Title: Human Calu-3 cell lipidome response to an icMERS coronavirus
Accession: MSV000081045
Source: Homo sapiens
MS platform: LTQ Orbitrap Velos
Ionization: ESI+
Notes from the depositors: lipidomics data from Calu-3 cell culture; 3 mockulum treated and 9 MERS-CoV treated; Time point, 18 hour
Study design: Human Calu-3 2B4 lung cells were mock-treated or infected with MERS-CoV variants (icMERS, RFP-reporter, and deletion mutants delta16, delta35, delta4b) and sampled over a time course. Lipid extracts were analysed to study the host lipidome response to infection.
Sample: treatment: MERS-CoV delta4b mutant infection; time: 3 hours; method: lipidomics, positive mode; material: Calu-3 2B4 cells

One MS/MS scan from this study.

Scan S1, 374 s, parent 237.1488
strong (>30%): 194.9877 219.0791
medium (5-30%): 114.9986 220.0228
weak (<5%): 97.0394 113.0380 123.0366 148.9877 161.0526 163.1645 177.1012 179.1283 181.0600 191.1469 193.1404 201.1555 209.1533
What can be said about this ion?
Composition C14H21O3+; not identified further. A better scan would help confirm this. Much of the strong signal is not assigned to this ion.
